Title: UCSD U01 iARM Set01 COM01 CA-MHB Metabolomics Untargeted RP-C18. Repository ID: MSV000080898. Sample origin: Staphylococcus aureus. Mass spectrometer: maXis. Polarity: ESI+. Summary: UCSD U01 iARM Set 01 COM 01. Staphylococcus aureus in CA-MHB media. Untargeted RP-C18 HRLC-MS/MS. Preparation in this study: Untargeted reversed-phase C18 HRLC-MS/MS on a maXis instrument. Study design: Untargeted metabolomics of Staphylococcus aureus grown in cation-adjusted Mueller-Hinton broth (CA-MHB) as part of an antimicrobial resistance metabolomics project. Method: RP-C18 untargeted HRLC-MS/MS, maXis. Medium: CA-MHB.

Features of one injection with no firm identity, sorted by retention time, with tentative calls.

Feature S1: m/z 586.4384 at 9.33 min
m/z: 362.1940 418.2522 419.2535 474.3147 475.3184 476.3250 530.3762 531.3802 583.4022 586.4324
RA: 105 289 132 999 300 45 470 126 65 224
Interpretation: Ion C36H61NO3P+, likely [M+H]+ of C36H60NO3P; structure open. (p = 0.82).
Peak formulas, by exact mass: 418.2522 = C24H37NO3P+; 474.3147 = C28H45NO3P+; 530.3762 = C32H53NO3P+ (C4H8 lost); 586.4324 = C36H61NO3P+ (precursor)
Structure candidates for C36H60NO3P [M+H]+, most likely first: CCCCN(CCCC)P(=O)(Oc1ccc(C(C)(C)C)cc1C(C)(C)C)Oc1ccc(C(C)(C)C)cc1C(C)(C)C (in silico) (0.11); CC(C)(C)c1cc(C(C)(C)C)c(OP(N)(=O)Oc2c(C(C)(C)C)cc(C(C)(C)C)cc2C(C)(C)C)c(C(C)(C)C)c1 (in silico) (0.03); not listed (0.86)

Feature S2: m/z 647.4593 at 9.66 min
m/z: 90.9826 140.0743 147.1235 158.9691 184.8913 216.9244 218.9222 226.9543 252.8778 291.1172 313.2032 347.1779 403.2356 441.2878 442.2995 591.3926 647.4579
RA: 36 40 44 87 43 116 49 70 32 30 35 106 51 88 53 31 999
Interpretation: Ion formula probably C42H64O3P+. A better scan would help confirm this.

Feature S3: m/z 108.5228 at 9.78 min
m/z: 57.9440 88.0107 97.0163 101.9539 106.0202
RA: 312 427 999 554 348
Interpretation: Reads as inorganic or metal-containing ion. A better scan would help confirm this. (p = 0.75)

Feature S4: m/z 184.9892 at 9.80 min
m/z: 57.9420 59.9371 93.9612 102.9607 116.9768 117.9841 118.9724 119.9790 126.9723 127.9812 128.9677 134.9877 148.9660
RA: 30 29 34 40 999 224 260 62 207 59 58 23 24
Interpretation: Reads as inorganic or metal-containing ion. (p = 0.80)

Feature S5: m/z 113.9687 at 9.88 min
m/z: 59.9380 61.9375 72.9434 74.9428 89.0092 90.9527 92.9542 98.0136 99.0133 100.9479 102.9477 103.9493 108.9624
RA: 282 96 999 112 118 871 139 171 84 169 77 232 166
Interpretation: Reads as inorganic or metal-containing ion. (p = 0.80)
